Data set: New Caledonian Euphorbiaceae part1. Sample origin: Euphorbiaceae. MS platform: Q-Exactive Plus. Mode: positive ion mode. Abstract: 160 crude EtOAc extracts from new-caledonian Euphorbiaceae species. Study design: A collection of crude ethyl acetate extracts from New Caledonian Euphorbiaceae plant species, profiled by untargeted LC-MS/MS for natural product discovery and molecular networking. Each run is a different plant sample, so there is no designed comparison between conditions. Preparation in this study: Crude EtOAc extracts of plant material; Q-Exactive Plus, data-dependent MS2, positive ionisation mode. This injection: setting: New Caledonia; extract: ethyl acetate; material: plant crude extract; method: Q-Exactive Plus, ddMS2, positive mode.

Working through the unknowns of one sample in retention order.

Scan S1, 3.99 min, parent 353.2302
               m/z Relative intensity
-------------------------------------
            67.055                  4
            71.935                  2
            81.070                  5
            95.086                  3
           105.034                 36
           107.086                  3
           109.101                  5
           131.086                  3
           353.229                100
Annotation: Small ions: 131.086 C10H11+, 109.101 C8H13+, 107.086 C8H11+, 95.086 C7H11+, 81.070 C6H9+, 67.055 C5H7+. No formula scored well. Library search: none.

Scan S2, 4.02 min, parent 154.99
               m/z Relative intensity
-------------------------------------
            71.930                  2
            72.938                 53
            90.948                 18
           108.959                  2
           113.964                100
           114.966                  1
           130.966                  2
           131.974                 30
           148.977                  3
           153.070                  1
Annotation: Reads as inorganic or metal-containing ion.

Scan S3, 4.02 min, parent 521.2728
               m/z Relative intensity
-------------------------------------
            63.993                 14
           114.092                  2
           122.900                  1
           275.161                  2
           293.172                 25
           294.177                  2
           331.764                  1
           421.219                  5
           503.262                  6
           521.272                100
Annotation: Small ions: 114.092 C6H12NO+. No formula scored well. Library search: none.

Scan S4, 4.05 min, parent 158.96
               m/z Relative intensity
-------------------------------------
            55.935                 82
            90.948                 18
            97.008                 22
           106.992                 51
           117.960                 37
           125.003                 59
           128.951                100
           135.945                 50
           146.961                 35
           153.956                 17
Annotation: Reads as inorganic or metal-containing ion.

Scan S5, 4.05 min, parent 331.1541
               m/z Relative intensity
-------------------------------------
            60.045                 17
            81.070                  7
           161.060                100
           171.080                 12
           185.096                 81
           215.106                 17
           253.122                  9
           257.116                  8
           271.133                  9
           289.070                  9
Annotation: Small ions: 81.070 C6H9+, 60.045 C2H6NO+. No formula scored well. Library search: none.

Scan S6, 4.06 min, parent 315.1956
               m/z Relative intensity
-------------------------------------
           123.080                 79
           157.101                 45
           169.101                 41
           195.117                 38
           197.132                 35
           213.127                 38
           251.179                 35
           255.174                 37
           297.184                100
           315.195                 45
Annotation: Small ions: 157.101 C12H13+, 123.080 C8H11O+. No formula scored well. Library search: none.

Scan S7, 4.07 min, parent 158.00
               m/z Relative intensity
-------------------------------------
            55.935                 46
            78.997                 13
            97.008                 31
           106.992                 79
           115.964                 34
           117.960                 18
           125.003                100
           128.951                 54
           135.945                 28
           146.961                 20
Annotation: Reads as inorganic or metal-containing ion.

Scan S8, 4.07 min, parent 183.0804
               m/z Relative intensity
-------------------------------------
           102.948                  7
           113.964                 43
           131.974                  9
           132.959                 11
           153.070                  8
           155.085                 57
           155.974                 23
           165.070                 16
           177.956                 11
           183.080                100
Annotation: Likely calcium adduct ion: CaC7H15N2O+.

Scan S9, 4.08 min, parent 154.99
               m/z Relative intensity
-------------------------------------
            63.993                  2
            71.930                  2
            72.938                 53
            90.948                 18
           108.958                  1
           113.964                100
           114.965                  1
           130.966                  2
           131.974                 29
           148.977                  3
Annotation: Reads as inorganic or metal-containing ion.

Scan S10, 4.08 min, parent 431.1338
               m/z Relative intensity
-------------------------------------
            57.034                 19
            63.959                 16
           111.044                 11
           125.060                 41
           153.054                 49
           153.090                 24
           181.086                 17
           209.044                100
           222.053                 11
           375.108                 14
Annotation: Small ions: 57.034 C3H5O+. No formula scored well. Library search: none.

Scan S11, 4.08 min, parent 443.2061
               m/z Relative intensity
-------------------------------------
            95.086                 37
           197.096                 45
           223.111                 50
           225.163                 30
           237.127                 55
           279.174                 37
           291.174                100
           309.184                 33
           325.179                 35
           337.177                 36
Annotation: Small ions: 95.086 C7H11+. No formula scored well. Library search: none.

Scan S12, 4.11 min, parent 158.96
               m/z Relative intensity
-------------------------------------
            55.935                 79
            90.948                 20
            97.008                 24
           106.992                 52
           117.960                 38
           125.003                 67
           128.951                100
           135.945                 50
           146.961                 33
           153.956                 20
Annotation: Reads as inorganic or metal-containing ion.

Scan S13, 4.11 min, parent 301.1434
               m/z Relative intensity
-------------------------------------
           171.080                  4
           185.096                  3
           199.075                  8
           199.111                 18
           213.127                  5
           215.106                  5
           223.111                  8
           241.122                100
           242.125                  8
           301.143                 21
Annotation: No formula scored well. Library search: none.

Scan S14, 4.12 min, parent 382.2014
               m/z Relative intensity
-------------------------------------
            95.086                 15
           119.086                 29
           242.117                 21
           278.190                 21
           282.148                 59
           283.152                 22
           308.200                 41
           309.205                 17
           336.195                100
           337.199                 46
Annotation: Small ions: 119.086 C9H11+, 95.086 C7H11+. No formula scored well. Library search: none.

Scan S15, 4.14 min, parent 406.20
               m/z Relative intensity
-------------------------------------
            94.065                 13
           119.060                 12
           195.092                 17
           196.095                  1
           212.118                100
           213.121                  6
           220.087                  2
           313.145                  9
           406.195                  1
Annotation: Small ions: 119.060 C7H7N2+, 94.065 C6H8N+. No formula scored well. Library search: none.

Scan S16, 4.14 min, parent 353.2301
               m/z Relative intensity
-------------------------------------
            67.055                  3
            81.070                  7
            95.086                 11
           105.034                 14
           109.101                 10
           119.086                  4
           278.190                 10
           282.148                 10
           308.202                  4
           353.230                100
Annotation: Small ions: 119.086 C9H11+, 109.101 C8H13+, 95.086 C7H11+, 81.070 C6H9+, 67.055 C5H7+. No formula scored well. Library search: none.

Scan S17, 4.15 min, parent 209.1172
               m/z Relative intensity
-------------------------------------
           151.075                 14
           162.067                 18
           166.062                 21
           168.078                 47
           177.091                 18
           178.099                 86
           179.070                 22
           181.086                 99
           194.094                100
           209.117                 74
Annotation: No formula scored well. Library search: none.

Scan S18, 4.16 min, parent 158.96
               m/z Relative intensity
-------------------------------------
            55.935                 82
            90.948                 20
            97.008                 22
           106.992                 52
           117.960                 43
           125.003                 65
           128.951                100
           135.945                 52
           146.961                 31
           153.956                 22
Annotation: Reads as inorganic or metal-containing ion.

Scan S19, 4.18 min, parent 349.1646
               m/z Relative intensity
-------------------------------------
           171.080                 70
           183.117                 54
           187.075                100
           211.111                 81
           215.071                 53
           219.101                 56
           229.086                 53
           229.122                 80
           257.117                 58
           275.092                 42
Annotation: No formula scored well. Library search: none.

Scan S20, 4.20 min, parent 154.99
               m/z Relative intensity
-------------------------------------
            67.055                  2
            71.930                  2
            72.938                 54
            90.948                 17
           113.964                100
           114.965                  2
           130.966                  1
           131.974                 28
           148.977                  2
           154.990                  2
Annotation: Reads as inorganic or metal-containing ion.

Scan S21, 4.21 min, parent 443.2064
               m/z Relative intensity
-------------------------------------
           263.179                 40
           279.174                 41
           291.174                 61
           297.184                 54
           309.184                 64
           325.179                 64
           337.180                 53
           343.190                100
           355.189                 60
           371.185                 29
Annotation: No formula scored well. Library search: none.

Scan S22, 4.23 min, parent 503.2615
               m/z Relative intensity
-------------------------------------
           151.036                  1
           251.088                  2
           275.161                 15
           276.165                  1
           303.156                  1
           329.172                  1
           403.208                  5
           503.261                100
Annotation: No formula scored well. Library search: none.

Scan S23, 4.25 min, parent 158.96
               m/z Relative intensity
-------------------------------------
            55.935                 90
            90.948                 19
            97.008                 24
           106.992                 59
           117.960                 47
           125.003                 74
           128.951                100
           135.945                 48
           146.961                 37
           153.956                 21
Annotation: Reads as inorganic or metal-containing ion.

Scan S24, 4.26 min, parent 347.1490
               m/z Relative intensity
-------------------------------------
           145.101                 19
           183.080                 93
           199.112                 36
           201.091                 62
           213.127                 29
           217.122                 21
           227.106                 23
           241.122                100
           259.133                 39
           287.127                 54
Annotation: Small ions: 145.101 C11H13+. No formula scored well. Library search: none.

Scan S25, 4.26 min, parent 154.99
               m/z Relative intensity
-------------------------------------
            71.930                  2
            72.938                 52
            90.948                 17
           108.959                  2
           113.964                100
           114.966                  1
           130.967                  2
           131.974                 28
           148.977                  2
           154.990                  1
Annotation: Reads as inorganic or metal-containing ion.

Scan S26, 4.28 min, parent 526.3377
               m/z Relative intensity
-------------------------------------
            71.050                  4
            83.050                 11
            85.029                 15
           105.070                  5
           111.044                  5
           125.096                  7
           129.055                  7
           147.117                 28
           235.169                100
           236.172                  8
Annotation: Small ions: 147.117 C11H15+, 129.055 C6H9O3+, 125.096 C8H13O+, 111.044 C6H7O2+, 105.070 C8H9+, 85.029 C4H5O2+, 83.050 C5H7O+. No formula scored well. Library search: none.

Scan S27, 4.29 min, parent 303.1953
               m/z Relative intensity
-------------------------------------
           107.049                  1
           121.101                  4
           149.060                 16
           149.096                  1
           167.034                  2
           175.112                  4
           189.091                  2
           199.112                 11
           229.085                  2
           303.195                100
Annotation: Small ions: 107.049 C7H7O+. No formula scored well. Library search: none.

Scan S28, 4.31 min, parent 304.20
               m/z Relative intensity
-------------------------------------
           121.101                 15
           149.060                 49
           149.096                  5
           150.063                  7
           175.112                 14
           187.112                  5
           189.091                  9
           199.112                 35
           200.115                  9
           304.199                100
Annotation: No formula scored well. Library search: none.

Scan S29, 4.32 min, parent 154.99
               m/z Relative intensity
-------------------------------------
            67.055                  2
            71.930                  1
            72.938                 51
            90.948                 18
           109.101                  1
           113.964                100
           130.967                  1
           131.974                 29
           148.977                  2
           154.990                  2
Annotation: Reads as inorganic or metal-containing ion.

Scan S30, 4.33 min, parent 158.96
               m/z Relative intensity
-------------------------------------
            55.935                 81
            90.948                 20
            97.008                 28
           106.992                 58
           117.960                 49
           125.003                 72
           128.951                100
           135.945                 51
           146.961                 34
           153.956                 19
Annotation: Reads as inorganic or metal-containing ion.
